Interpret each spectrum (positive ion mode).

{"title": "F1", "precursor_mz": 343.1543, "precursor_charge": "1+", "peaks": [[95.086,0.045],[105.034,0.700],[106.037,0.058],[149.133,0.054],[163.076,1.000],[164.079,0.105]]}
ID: Tentatively Di(propylene glycol) dibenzoate, CC(COCC(C)OC(=O)c1ccccc1)OC(=O)c1ccccc1 (C20H22O5, [M+H]+). Estimated probability 0.59. RT = 7.0 min.
Peaks:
  163.076 C10H11O2+
  149.133 C11H17+
  105.034 C7H5O+
  95.086 C7H11+
Structure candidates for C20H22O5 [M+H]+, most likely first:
  0.59 Di(propylene glycol) dibenzoate, CC(COCC(C)OC(=O)c1ccccc1)OC(=O)c1ccccc1
  0.11 2-(2-benzoyloxypropoxy)propyl benzoate, CC(COC(=O)c1ccccc1)OCC(C)OC(=O)c1ccccc1
  0.10 3-(3-benzoyloxypropoxy)propyl benzoate, O=C(OCCCOCCCOC(=O)c1ccccc1)c1ccccc1
  0.09 2-(1-benzoyloxypropan-2-yloxy)propyl benzoate, CC(COC(=O)c1ccccc1)OC(C)COC(=O)c1ccccc1
  0.11 not listed

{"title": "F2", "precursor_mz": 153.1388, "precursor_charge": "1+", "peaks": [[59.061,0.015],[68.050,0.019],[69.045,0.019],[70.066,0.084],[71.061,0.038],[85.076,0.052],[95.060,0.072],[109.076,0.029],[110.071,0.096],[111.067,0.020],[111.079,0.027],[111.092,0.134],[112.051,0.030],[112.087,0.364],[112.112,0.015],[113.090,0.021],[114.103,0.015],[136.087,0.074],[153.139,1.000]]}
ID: Ion formula C9H17N2+; adduct and structure open. RT = 7.0 min

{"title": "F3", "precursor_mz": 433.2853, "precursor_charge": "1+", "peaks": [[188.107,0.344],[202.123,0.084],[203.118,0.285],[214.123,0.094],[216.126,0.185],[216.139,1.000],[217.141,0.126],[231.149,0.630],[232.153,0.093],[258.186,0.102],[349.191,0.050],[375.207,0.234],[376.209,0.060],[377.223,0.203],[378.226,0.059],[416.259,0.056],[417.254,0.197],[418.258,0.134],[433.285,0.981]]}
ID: [M+H]+ of C28H36N2O2, probably CCOc1ccc2c(c1)C(C)=CC(C)(C)N2c1cc(OCC)cc2c1NC(C)(C)C=C2C. Class: Quinolines and derivatives. Estimated probability 0.75. RT = 7.1 min.
Peaks:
  433.285 C28H37N2O2+ (precursor)
  417.254 C27H33N2O2+ (loss of CH4)
  416.259 C28H34NO2+ (loss of NH3)
  377.223 C24H29N2O2+ (loss of C4H8)
  375.207 C24H27N2O2+ (loss of C4H10)
  349.191 C22H25N2O2+ (loss of C6H12)
  258.186 C17H24NO+
  231.149 C14H19N2O+
  216.139 C14H18NO+
  216.126 C13H16N2O+•
  214.123 C14H16NO+
  203.118 C12H15N2O+
  202.123 C13H16NO+
  188.107 C12H14NO+
Structure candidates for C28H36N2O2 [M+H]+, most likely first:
  0.75 CCOc1ccc2c(c1)C(C)=CC(C)(C)N2c1cc(OCC)cc2c1NC(C)(C)C=C2C
  0.04 CCOc1ccc2c(c1)C(C)=CC(C)(C)N2c1c(OCC)ccc2c1C(C)=CC(C)(C)N2
  0.21 not listed

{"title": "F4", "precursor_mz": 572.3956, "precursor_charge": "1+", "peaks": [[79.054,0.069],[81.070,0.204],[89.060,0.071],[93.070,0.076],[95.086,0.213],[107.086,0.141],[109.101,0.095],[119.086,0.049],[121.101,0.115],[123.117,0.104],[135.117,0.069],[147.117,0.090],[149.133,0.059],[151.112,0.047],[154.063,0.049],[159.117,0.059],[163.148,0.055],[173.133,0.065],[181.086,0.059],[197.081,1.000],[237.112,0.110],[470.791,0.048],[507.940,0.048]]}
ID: Ion C34H54NO6+, likely [M+NH4]+ of C34H50O6; structure open. Estimated probability 0.82. RT = 7.1 min.
Peaks:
  237.112 C13H17O4+
  197.081 C10H13O4+
  181.086 C10H13O3+
  173.133 C13H17+
  163.148 C12H19+
  159.117 C12H15+
  151.112 C10H15O+
  149.133 C11H17+
  147.117 C11H15+
  135.117 C10H15+
  123.117 C9H15+
  119.086 C9H11+
  109.101 C8H13+
  107.086 C8H11+
  95.086 C7H11+
  93.070 C7H9+
  81.070 C6H9+
  79.054 C6H7+

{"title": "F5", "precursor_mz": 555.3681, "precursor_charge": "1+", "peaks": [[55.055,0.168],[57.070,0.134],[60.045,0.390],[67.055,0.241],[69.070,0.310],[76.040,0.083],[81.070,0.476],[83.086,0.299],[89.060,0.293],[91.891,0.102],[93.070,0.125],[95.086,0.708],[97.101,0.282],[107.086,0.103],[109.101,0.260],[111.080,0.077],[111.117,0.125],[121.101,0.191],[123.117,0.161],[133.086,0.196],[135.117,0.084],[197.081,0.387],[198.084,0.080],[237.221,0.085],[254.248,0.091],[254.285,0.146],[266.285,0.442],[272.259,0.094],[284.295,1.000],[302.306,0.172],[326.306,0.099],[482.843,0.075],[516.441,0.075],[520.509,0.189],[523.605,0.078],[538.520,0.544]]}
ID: Ion formula C34H51O6+; adduct and structure open. A better scan would help confirm this. Estimated probability 0.92. RT = 7.1 min.
Peaks:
  237.221 C16H29O+
  197.081 C10H13O4+
  135.117 C10H15+
  123.117 C9H15+
  111.117 C8H15+
  111.080 C7H11O+
  109.101 C8H13+
  107.086 C8H11+
  97.101 C7H13+
  95.086 C7H11+
  93.070 C7H9+
  83.086 C6H11+
  81.070 C6H9+
  69.070 C5H9+
  67.055 C5H7+
  57.070 C4H9+
  55.055 C4H7+

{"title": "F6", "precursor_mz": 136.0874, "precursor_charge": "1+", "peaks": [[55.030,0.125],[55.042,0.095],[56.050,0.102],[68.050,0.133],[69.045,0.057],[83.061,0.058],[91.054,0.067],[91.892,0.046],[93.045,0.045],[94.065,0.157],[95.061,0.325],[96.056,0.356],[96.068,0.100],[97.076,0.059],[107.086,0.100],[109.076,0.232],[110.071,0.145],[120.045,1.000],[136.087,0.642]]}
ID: Ion formula C7H10N3+; adduct and structure open. A better scan would help confirm this. Estimated probability 0.91. RT = 7.1 min.
Peaks:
  136.087 C7H10N3+ (precursor)
  110.071 C5H8N3+ (loss of C2H2)
  109.076 C6H9N2+ (loss of HCN)
  97.076 C5H9N2+ (loss of C2HN)
  96.056 C4H6N3+ (loss of C3H4)
  95.061 C5H7N2+ (loss of C2H3N)
  94.065 C6H8N+ (loss of CH2N2)
  93.045 C5H5N2+ (loss of C2H5N)
  83.061 C4H7N2+ (loss of C3H3N)
  69.045 C3H5N2+ (loss of C4H5N)
  68.050 C4H6N+ (loss of C3H4N2)
  56.050 C3H6N+ (loss of C4H4N2)
  55.030 C2H3N2+ (loss of C5H7N)

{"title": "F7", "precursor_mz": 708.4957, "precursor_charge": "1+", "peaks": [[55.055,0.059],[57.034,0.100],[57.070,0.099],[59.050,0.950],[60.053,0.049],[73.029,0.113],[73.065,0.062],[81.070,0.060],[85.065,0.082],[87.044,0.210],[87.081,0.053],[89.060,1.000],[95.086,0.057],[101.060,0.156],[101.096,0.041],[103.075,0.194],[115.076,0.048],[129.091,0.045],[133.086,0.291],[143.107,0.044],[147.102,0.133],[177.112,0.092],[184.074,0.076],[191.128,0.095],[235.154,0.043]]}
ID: Fragments with one fitting formula: 147.102 C7H15O3+, 133.086 C6H13O3+, 103.075 C5H11O2+, 101.060 C5H9O2+, 95.086 C7H11+, 89.060 C4H9O2+, 87.081 C5H11O+, 87.044 C4H7O2+, 85.065 C5H9O+, 81.070 C6H9+, 73.065 C4H9O+, 73.029 C3H5O2+, 59.050 C3H7O+, 57.070 C4H9+, 57.034 C3H5O+, 55.055 C4H7+. Possible markers: 133.086 (polyethylene glycol unit), 89.060 (polyethylene glycol unit). RT = 7.1 min

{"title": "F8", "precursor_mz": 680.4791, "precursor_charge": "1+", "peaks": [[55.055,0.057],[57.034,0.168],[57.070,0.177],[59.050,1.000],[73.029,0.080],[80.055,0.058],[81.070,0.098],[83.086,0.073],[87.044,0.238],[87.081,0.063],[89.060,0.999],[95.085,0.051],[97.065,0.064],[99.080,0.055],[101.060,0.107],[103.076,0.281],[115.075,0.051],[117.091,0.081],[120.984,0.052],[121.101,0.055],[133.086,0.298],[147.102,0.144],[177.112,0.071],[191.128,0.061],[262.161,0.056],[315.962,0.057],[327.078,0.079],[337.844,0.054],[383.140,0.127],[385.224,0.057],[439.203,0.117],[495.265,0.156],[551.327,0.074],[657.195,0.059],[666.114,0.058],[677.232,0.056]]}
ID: Best ion formula, uncertain: C42H67NO4P+. A better scan would help confirm this. RT = 7.1 min

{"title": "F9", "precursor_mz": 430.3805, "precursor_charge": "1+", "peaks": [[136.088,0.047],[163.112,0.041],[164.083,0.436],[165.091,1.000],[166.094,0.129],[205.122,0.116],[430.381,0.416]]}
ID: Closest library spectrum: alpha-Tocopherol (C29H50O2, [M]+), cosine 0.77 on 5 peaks; too weak to name it. Fragments with one fitting formula: 165.091 C10H13O2+. RT = 7.1 min

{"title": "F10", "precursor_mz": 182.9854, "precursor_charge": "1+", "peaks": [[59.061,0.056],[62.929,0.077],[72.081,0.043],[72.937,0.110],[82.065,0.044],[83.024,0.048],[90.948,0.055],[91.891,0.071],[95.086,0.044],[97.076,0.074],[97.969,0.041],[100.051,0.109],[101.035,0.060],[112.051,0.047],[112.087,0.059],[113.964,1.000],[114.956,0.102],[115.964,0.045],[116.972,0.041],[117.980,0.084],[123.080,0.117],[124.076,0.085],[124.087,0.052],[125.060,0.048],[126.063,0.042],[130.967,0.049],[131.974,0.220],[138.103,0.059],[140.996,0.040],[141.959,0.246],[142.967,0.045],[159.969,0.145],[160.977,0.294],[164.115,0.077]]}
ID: Likely inorganic or metal-containing ion. A better scan would help confirm this. Estimated probability 0.78. RT = 7.1 min

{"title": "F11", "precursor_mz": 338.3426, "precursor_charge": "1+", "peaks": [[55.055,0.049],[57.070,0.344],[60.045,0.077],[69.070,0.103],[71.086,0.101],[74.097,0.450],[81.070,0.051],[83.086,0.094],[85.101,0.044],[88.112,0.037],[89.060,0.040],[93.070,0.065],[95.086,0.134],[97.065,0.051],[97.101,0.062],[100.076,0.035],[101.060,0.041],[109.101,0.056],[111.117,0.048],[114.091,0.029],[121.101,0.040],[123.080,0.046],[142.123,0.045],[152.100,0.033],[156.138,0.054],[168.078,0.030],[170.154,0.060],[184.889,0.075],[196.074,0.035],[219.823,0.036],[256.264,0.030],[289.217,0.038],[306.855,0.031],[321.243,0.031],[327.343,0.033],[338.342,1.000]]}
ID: Ion C22H44NO+, likely [M+H]+ of C22H43NO; structure open. Estimated probability 0.80. RT = 7.1 min.
Peaks:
  338.342 C22H44NO+ (precursor)
  256.264 C16H34NO+ (loss of C6H10)
  170.154 C10H20NO+
  156.138 C9H18NO+
  142.123 C8H16NO+
  123.080 C8H11O+
  114.091 C6H12NO+
  111.117 C8H15+
  109.101 C8H13+
  100.076 C5H10NO+
  97.101 C7H13+
  97.065 C6H9O+
  95.086 C7H11+
  93.070 C7H9+
  88.112 C5H14N+
  85.101 C6H13+
  83.086 C6H11+
  81.070 C6H9+
  74.097 C4H12N+
  71.086 C5H11+
  69.070 C5H9+
  60.045 C2H6NO+
  57.070 C4H9+
  55.055 C4H7+

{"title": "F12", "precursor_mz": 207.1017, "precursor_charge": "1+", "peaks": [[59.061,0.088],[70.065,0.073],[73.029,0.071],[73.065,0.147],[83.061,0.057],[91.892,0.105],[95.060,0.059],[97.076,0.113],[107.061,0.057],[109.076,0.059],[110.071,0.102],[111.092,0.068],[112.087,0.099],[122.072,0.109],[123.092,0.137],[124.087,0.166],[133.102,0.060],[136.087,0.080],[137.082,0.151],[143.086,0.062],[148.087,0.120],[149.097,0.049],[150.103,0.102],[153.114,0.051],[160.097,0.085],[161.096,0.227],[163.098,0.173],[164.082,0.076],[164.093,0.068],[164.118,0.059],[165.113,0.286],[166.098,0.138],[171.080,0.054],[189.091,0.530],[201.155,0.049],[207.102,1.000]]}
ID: Losses from the precursor: H2O to 189.091, CH2O2 to 161.096, CH2O2 + H2O to 143.086, C2H2O3 to 133.102. Fragments with one fitting formula: 166.098 C8H12N3O+, 150.103 C8H12N3+, 149.097 C10H13O+, 148.087 C8H10N3+, 143.086 C11H11+, 136.087 C7H10N3+, 133.102 C10H13+, 112.087 C5H10N3+, 111.092 C6H11N2+, 97.076 C5H9N2+, 83.061 C4H7N2+, 73.065 C4H9O+, 73.029 C3H5O2+, 70.065 C4H8N+, 59.061 C2H7N2+. RT = 7.2 min

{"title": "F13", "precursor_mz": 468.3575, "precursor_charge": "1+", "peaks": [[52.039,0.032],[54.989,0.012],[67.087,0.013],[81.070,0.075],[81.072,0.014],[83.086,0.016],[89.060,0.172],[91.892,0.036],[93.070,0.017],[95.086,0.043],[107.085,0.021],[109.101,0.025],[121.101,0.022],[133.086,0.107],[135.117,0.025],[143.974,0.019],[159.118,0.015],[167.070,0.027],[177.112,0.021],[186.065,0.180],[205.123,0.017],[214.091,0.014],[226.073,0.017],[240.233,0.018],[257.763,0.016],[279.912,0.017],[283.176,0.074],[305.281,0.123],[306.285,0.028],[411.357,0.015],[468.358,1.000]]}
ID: Fragments with one fitting formula: 135.117 C10H15+, 133.086 C6H13O3+, 109.101 C8H13+, 107.085 C8H11+, 95.086 C7H11+, 93.070 C7H9+, 89.060 C4H9O2+, 83.086 C6H11+, 81.070 C6H9+. Possible markers: 133.086 (polyethylene glycol unit), 89.060 (polyethylene glycol unit). RT = 7.2 min

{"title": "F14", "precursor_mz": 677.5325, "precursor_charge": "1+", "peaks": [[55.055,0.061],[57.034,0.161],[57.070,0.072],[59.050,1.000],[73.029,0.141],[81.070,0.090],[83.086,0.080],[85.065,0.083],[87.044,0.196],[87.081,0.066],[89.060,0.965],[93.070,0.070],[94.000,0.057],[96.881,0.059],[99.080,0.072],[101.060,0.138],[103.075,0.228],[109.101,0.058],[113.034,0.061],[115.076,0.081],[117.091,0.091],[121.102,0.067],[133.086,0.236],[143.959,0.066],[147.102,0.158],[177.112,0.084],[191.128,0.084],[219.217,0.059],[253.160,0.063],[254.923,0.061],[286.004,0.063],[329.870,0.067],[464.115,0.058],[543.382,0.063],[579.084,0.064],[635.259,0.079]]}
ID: Best ion formula, uncertain: C39H74NaO7+. RT = 7.2 min.
Peaks:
  191.128 C9H19O4+
  147.102 C7H15O3+
  117.091 C6H13O2+
  115.076 C6H11O2+
  109.101 C8H13+
  103.075 C5H11O2+
  101.060 C5H9O2+
  99.080 C6H11O+
  93.070 C7H9+
  87.081 C5H11O+
  87.044 C4H7O2+
  85.065 C5H9O+
  83.086 C6H11+
  81.070 C6H9+
  73.029 C3H5O2+
  59.050 C3H7O+
  57.070 C4H9+
  57.034 C3H5O+
  55.055 C4H7+

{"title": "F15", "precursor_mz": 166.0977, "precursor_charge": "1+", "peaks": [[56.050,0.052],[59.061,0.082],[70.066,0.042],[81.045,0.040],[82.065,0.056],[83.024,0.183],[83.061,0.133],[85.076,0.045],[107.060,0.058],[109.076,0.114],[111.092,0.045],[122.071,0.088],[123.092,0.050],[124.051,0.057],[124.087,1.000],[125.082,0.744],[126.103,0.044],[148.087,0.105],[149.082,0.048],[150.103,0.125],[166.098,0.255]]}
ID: Ion C8H12N3O+, likely [M+H]+ of C8H11N3O; structure open. Estimated probability 0.86. RT = 7.2 min.
Peaks:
  166.098 C8H12N3O+ (precursor)
  148.087 C8H10N3+ (loss of H2O)
  124.087 C6H10N3+ (loss of C2H2O)
  124.051 C5H6N3O+ (loss of C3H6)
  123.092 C7H11N2+ (loss of HNCO)
  122.071 C6H8N3+ (loss of C2H4O)
  111.092 C6H11N2+ (loss of C2HNO)
  109.076 C6H9N2+ (loss of C2H3NO)
  107.060 C6H7N2+ (loss of C2H5NO)
  85.076 C4H9N2+ (loss of C4H3NO)
  83.061 C4H7N2+ (loss of C4H5NO)
  83.024 C3H3N2O+ (loss of C5H9N)
  82.065 C5H8N+ (loss of C3H4N2O)
  81.045 C4H5N2+ (loss of C4H7NO)
  70.066 C4H8N+ (loss of C4H4N2O)
  59.061 C2H7N2+
  56.050 C3H6N+
Structure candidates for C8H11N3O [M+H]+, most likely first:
  0.09 N-(2,5-dimethylpyrimidin-4-yl)acetamide, CC(=O)Nc1nc(C)ncc1C (in silico)
  0.04 CC(=O)Nc1cnc(C)nc1C (in silico)
  0.04 CC(=O)Nc1nc(C)cnc1C (in silico)
  0.83 not listed

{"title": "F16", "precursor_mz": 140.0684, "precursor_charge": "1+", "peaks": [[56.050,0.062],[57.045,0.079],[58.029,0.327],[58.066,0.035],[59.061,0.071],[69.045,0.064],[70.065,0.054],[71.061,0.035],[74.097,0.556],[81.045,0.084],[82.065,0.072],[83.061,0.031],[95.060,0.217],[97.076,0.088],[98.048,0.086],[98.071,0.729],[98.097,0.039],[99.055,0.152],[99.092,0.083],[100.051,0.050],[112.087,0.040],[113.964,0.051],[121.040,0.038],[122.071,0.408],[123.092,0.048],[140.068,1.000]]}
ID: Ion formula C5H11NNaO2+; adduct and structure open. Another ion of the same compound would help confirm this. RT = 7.2 min

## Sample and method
Source: Mus musculus
Instrument: Q Exactive
Material: feces
Method: C18 positive mode DDA Q Exactive
Dataset: Maternal Infant Mouse Antibiotics
